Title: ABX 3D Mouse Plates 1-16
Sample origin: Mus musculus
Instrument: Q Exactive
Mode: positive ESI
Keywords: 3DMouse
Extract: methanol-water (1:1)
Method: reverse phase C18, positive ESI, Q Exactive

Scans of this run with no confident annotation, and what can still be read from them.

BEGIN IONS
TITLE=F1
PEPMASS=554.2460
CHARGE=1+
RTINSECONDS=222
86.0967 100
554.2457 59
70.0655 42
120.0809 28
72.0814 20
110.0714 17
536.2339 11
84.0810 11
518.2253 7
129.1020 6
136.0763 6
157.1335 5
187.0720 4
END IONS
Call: Small ions: 136.0763 C8H10NO+, 120.0809 C8H10N+, 110.0714 C5H8N3+, 86.0967 C5H12N+, 84.0810 C5H10N+, 72.0814 C4H10N+, 70.0655 C4H8N+. Possible markers: 120.0809 (phenylalanine immonium), 110.0714 (histidine immonium), 86.0967 (leucine or isoleucine immonium). No formula scored well. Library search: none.

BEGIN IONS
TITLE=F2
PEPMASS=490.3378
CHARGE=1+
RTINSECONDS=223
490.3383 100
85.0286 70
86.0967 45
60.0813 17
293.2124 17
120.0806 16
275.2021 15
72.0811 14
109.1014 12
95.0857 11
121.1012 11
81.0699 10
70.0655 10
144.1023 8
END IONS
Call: Tentatively the lipid CAR 18:1;O4 (C25H47NO8, [M+H]+). This scan alone may not settle the call.
Peak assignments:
- 60.0813 C3H10N+
- 70.0655 C4H8N+
- 72.0811 C4H10N+
- 81.0699 C6H9+
- 85.0286 C4H5O2+
- 86.0967 C5H12N+
- 95.0857 C7H11+
- 109.1014 C8H13+
- 120.0806 C8H10N+
- 121.1012 C9H13+
- 144.1023 C7H14NO2+
- 490.3383 C25H48NO8+ (precursor)

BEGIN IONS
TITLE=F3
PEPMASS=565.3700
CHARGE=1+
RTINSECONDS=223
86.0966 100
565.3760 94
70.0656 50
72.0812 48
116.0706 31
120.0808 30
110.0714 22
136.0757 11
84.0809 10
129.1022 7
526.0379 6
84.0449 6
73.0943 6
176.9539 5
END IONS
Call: Small ions: 136.0757 C8H10NO+, 120.0808 C8H10N+, 116.0706 C5H10NO2+, 110.0714 C5H8N3+, 86.0966 C5H12N+, 84.0809 C5H10N+, 84.0449 C4H6NO+, 72.0812 C4H10N+, 70.0656 C4H8N+. Possible markers: 120.0808 (phenylalanine immonium), 110.0714 (histidine immonium), 86.0966 (leucine or isoleucine immonium). Tentative formulas, best first: C27H53N2O10+ (77% of fragment height); C28H49N6O6+ (85% of fragment height). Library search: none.

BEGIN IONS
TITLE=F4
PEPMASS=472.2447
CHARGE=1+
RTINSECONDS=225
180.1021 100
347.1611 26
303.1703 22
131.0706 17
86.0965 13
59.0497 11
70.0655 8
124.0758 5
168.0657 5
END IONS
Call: Ion formula probably C25H34N3O6+. Another ion of the same compound would help confirm this.
Peak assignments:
- 59.0497 C3H7O+
- 70.0655 C4H8N+
- 86.0965 C5H12N+
- 124.0758 C7H10NO+
- 131.0706 C6H11O3+
- 168.0657 C8H10NO3+
- 180.1021 C10H14NO2+
- 303.1703 C17H23N2O3+
- 347.1611 C18H23N2O5+

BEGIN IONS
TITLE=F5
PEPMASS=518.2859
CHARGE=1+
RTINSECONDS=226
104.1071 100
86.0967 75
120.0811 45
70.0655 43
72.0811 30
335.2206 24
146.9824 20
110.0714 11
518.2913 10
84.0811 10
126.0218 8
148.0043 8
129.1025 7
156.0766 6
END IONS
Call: Tentatively the lipid PC 15:0 (C23H46NO8P, [M+Na]+). This scan alone may not settle the call.
Peak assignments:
- 70.0655 C4H8N+
- 72.0811 C4H10N+
- 84.0811 C5H10N+
- 86.0967 C5H12N+
- 104.1071 C5H14NO+
- 120.0811 C8H10N+
- 146.9824 C2H5NaO4P+
- 518.2913 C23H46NNaO8P+ (precursor)

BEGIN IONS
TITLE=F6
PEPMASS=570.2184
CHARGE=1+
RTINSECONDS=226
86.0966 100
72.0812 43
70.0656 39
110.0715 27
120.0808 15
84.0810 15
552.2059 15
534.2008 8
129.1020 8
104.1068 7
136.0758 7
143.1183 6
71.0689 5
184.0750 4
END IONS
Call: Small ions: 143.1183 C7H15N2O+, 136.0758 C8H10NO+, 120.0808 C8H10N+, 110.0715 C5H8N3+, 104.1068 C5H14NO+, 86.0966 C5H12N+, 84.0810 C5H10N+, 72.0812 C4H10N+, 70.0656 C4H8N+. Possible markers: 120.0808 (phenylalanine immonium), 110.0715 (histidine immonium), 70.0656 (proline immonium). Tentative formulas, best first: C27H32N5O9+ (83% of fragment height). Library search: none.

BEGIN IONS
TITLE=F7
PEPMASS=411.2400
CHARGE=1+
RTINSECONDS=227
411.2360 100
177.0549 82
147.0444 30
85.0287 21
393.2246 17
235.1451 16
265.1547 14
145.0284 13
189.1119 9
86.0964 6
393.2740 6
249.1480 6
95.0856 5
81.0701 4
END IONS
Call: Small ions: 95.0856 C7H11+, 86.0964 C5H12N+, 85.0287 C4H5O2+, 81.0701 C6H9+. No formula scored well. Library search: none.

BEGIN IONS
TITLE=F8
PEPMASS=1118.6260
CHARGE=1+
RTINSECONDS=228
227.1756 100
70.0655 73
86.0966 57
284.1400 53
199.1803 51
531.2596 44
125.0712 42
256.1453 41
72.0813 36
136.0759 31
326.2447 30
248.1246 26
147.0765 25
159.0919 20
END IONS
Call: Likely formula C56H83N11O13 ([M+H]+, ion C56H84N11O13+). Class: Polypeptides.
Peak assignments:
- 70.0655 C4H8N+
- 72.0813 C4H10N+
- 86.0966 C5H12N+
- 125.0712 C6H9N2O+
- 136.0759 C8H10NO+
- 147.0765 C5H11N2O3+
- 159.0919 C10H11N2+
- 199.1803 C11H23N2O+
- 227.1756 C12H23N2O2+
- 256.1453 C15H18N3O+
- 284.1400 C16H18N3O2+
- 326.2447 C17H32N3O3+
Possible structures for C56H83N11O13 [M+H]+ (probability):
- CC(C)CC(N)C(=O)NC(CC(C)C)C(=O)NC(C(=O)NC(C(=O)NC(Cc1ccc(O)cc1)C(=O)N1CCCC1C(=O)NC(Cc1c[nH]c2ccccc12)C(=O)NC(C(=O)NC(CCC(N)=O)C(=O)O)C(C)O)C(C)C)C(C)C (in silico) 16%
- none of these 84%

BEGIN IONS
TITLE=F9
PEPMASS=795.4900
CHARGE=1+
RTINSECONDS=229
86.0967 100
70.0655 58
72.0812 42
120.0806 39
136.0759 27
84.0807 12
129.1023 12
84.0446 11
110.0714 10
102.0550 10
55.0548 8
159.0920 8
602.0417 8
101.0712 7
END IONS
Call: Small ions: 159.0920 C10H11N2+, 136.0759 C8H10NO+, 129.1023 C6H13N2O+, 120.0806 C8H10N+, 110.0714 C5H8N3+, 102.0550 C4H8NO2+, 101.0712 C4H9N2O+, 86.0967 C5H12N+, 84.0807 C5H10N+, 84.0446 C4H6NO+, 72.0812 C4H10N+, 70.0655 C4H8N+, 55.0548 C4H7+. Possible markers: 136.0759 (tyrosine immonium), 120.0806 (phenylalanine immonium), 86.0967 (leucine or isoleucine immonium). No formula scored well. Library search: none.

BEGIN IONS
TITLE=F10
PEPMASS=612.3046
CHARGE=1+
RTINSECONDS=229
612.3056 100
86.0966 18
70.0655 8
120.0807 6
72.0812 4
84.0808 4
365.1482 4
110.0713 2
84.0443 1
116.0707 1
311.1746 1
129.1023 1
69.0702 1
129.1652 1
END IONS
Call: Small ions: 129.1023 C6H13N2O+, 120.0807 C8H10N+, 116.0707 C5H10NO2+, 110.0713 C5H8N3+, 86.0966 C5H12N+, 84.0808 C5H10N+, 84.0443 C4H6NO+, 72.0812 C4H10N+, 70.0655 C4H8N+, 69.0702 C5H9+. Possible markers: 120.0807 (phenylalanine immonium), 86.0966 (leucine or isoleucine immonium), 84.0808 (lysine or pipecolate immonium). No formula scored well. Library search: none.

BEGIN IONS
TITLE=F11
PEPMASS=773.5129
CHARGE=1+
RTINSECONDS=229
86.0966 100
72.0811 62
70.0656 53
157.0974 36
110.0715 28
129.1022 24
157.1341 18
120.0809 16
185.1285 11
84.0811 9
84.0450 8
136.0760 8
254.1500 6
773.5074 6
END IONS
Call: Small ions: 157.1341 C8H17N2O+, 157.0974 C7H13N2O2+, 136.0760 C8H10NO+, 120.0809 C8H10N+, 110.0715 C5H8N3+, 86.0966 C5H12N+, 84.0811 C5H10N+, 84.0450 C4H6NO+, 72.0811 C4H10N+, 70.0656 C4H8N+. Possible markers: 120.0809 (phenylalanine immonium), 110.0715 (histidine immonium), 86.0966 (leucine or isoleucine immonium). No formula scored well. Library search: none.

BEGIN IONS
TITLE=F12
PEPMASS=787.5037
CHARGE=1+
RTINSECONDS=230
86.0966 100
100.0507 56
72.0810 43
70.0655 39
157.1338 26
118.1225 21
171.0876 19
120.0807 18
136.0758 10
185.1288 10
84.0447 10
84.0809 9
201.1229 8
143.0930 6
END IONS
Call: Small ions: 171.0876 C6H11N4O2+, 157.1338 C8H17N2O+, 143.0930 C5H11N4O+, 136.0758 C8H10NO+, 120.0807 C8H10N+, 118.1225 C6H16NO+, 100.0507 C3H6N3O+, 86.0966 C5H12N+, 84.0809 C5H10N+, 84.0447 C4H6NO+, 72.0810 C4H10N+, 70.0655 C4H8N+. Possible markers: 120.0807 (phenylalanine immonium), 86.0966 (leucine or isoleucine immonium), 70.0655 (proline immonium). No formula scored well. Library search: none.

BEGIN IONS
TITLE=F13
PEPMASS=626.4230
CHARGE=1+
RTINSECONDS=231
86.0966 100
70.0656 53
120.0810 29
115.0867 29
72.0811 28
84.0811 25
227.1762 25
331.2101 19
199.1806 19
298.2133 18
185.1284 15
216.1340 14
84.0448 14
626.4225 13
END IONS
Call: Likely formula C30H55N7O7 ([M+H]+, ion C30H56N7O7+). Class: Carboxylic acids and derivatives. This scan alone may not settle the call.
Peak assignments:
- 70.0656 C4H8N+
- 72.0811 C4H10N+
- 84.0448 C4H6NO+
- 84.0811 C5H10N+
- 86.0966 C5H12N+
- 115.0867 C5H11N2O+
- 120.0810 C8H10N+
- 185.1284 C9H17N2O2+
- 199.1806 C11H23N2O+
- 216.1340 C9H18N3O3+
- 227.1762 C12H23N2O2+
- 298.2133 C15H28N3O3+
- 331.2101 C13H27N6O4+
- 626.4225 C30H56N7O7+ (precursor)

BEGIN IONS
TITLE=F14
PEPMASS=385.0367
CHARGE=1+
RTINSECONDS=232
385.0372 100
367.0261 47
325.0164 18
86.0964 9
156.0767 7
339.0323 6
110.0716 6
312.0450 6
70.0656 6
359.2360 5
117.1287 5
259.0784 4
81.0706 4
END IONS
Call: Mass differences fit H2O to 367.0261, CH2O2 to 339.0323, C2H4O2 to 325.0164. Small ions: 156.0767 C6H10N3O2+, 110.0716 C5H8N3+, 86.0964 C5H12N+, 81.0706 C6H9+, 70.0656 C4H8N+. Possible markers: 86.0964 (leucine or isoleucine immonium). Tentative formulas, best first: C14H14ClN4O5S+ (87% of fragment height). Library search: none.

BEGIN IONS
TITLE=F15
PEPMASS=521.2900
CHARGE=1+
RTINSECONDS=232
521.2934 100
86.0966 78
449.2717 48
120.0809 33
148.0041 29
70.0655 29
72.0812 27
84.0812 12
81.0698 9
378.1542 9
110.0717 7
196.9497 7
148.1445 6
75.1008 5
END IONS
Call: Small ions: 148.1445 C6H18N3O+, 120.0809 C8H10N+, 86.0966 C5H12N+, 84.0812 C5H10N+, 81.0698 C6H9+, 72.0812 C4H10N+, 70.0655 C4H8N+. Possible markers: 120.0809 (phenylalanine immonium), 86.0966 (leucine or isoleucine immonium), 84.0812 (lysine or pipecolate immonium). No formula scored well. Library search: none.

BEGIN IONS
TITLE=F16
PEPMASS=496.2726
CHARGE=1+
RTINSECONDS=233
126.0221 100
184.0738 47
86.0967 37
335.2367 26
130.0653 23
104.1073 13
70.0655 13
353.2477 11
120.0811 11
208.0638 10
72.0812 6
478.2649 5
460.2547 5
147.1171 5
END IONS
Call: Tentative formulas, best first: C26H42NO6S+ (97% of fragment height). If C26H42NO6S+: fragments: 478.2649 C26H40NO5S+, 353.2477 C24H33O2+, 335.2367 C24H31O+, 208.0638 C7H14NO4S+, 147.1171 C11H15+, 130.0653 C9H8N+, 126.0221 C2H8NO3S+, 120.0811 C8H10N+, 104.1073 C5H14NO+, 86.0967 C5H12N+, 72.0812 C4H10N+, 70.0655 C4H8N+. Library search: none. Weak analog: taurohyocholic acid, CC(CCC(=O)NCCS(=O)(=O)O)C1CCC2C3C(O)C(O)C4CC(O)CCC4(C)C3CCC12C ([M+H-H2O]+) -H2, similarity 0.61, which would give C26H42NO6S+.

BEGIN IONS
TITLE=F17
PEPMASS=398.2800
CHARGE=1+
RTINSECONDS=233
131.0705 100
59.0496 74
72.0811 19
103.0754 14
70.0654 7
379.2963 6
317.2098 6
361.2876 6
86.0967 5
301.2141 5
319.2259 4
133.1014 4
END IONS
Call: Small ions: 131.0705 C6H11O3+, 103.0754 C5H11O2+, 86.0967 C5H12N+, 72.0811 C4H10N+, 70.0654 C4H8N+, 59.0496 C3H7O+. No formula scored well. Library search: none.

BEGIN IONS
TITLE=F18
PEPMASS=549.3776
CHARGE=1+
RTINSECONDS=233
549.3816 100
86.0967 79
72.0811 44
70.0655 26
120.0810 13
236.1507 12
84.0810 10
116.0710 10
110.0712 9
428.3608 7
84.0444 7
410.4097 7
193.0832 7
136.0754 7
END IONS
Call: Small ions: 120.0810 C8H10N+, 116.0710 C5H10NO2+, 110.0712 C5H8N3+, 86.0967 C5H12N+, 84.0810 C5H10N+, 84.0444 C4H6NO+, 72.0811 C4H10N+, 70.0655 C4H8N+. Possible markers: 120.0810 (phenylalanine immonium), 86.0967 (leucine or isoleucine immonium), 70.0655 (proline immonium). No formula scored well. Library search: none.

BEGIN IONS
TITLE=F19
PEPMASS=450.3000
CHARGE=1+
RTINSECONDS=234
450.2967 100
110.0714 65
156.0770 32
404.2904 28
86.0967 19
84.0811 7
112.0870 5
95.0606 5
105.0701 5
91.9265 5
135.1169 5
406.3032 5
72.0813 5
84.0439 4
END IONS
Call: Small ions: 156.0770 C6H10N3O2+, 135.1169 C10H15+, 112.0870 C5H10N3+, 110.0714 C5H8N3+, 105.0701 C8H9+, 95.0606 C5H7N2+, 86.0967 C5H12N+, 84.0811 C5H10N+, 84.0439 C4H6NO+, 72.0813 C4H10N+. Possible markers: 110.0714 (histidine immonium), 86.0967 (leucine or isoleucine immonium). No formula scored well. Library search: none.

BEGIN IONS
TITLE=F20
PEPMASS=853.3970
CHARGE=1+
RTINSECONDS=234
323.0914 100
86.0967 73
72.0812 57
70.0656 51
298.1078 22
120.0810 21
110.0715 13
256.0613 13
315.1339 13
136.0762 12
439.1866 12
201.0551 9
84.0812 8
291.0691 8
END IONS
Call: Small ions: 136.0762 C8H10NO+, 120.0810 C8H10N+, 110.0715 C5H8N3+, 86.0967 C5H12N+, 84.0812 C5H10N+, 72.0812 C4H10N+, 70.0656 C4H8N+. Possible markers: 120.0810 (phenylalanine immonium), 86.0967 (leucine or isoleucine immonium), 70.0656 (proline immonium). No formula scored well. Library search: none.

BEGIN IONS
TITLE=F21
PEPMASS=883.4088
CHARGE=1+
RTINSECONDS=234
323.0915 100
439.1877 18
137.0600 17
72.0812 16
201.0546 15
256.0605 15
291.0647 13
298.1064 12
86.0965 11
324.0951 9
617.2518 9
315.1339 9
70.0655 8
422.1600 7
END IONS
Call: Small ions: 86.0965 C5H12N+, 72.0812 C4H10N+, 70.0655 C4H8N+. No formula scored well. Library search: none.

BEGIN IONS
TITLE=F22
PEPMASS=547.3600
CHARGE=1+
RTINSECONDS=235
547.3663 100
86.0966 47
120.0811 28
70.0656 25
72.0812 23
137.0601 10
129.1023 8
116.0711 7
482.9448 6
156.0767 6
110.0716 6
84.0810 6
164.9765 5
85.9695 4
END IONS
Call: Ion formula probably C30H48N3O6+. The selected precursor is its M+1 isotope peak.

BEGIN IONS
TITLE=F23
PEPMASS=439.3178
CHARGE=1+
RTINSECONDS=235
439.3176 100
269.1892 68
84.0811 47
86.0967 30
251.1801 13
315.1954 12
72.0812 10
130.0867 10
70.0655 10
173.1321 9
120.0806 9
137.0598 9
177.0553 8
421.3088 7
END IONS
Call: Ion formula probably C24H43N2O5+. This scan alone may not settle the call.
Peak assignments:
- 70.0655 C4H8N+
- 72.0812 C4H10N+
- 84.0811 C5H10N+
- 86.0967 C5H12N+
- 120.0806 C8H10N+
- 130.0867 C6H12NO2+
- 137.0598 C8H9O2+
- 173.1321 C13H17+
- 177.0553 C10H9O3+
- 439.3176 C24H43N2O5+ (precursor)

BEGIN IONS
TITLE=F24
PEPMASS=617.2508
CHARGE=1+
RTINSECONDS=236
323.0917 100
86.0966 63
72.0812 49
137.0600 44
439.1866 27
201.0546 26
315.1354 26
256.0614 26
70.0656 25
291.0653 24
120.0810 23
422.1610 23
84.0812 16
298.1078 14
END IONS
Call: Small ions: 120.0810 C8H10N+, 86.0966 C5H12N+, 84.0812 C5H10N+, 72.0812 C4H10N+, 70.0656 C4H8N+. Possible markers: 120.0810 (phenylalanine immonium), 86.0966 (leucine or isoleucine immonium), 84.0812 (lysine or pipecolate immonium). No formula scored well. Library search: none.

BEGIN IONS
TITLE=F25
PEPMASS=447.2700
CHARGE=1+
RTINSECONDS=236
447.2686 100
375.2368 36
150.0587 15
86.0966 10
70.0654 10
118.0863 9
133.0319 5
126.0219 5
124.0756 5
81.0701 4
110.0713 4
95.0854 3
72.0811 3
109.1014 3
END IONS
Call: Small ions: 118.0863 C5H12NO2+, 110.0713 C5H8N3+, 109.1014 C8H13+, 95.0854 C7H11+, 86.0966 C5H12N+, 81.0701 C6H9+, 72.0811 C4H10N+, 70.0654 C4H8N+. Possible markers: 86.0966 (leucine or isoleucine immonium), 70.0654 (proline immonium). No formula scored well. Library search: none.

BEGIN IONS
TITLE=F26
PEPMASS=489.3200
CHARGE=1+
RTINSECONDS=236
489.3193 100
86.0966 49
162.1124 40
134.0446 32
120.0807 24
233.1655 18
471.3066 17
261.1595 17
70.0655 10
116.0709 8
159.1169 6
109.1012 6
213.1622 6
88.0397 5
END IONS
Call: Small ions: 159.1169 C12H15+, 120.0807 C8H10N+, 116.0709 C5H10NO2+, 109.1012 C8H13+, 88.0397 C3H6NO2+, 86.0966 C5H12N+, 70.0655 C4H8N+. Possible markers: 120.0807 (phenylalanine immonium), 86.0966 (leucine or isoleucine immonium), 70.0655 (proline immonium). No formula scored well. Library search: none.

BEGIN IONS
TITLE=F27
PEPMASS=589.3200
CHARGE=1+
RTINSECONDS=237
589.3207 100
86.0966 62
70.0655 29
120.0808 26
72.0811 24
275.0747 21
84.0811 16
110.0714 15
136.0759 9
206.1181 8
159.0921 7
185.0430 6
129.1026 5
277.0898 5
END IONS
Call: Small ions: 159.0921 C10H11N2+, 136.0759 C8H10NO+, 129.1026 C6H13N2O+, 120.0808 C8H10N+, 110.0714 C5H8N3+, 86.0966 C5H12N+, 84.0811 C5H10N+, 72.0811 C4H10N+, 70.0655 C4H8N+. Possible markers: 120.0808 (phenylalanine immonium), 110.0714 (histidine immonium), 86.0966 (leucine or isoleucine immonium). No formula scored well. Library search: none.

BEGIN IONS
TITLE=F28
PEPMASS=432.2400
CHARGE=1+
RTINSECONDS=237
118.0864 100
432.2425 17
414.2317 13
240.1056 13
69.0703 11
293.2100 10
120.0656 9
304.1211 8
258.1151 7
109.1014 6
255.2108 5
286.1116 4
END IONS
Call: Ion formula probably C21H38NO6S+. This scan alone may not settle the call.
Peak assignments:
- 69.0703 C5H9+
- 109.1014 C8H13+
- 118.0864 C5H12NO2+
- 120.0656 C4H10NO3+
- 240.1056 C12H18NO2S+
- 255.2108 C19H27+
- 258.1151 C12H20NO3S+
- 286.1116 C13H20NO4S+
- 304.1211 C13H22NO5S+
- 414.2317 C21H36NO5S+
- 432.2425 C21H38NO6S+ (precursor)

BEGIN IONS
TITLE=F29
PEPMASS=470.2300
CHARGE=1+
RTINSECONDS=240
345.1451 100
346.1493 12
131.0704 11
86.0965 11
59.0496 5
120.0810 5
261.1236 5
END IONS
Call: Small ions: 131.0704 C6H11O3+, 86.0965 C5H12N+. No formula scored well. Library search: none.
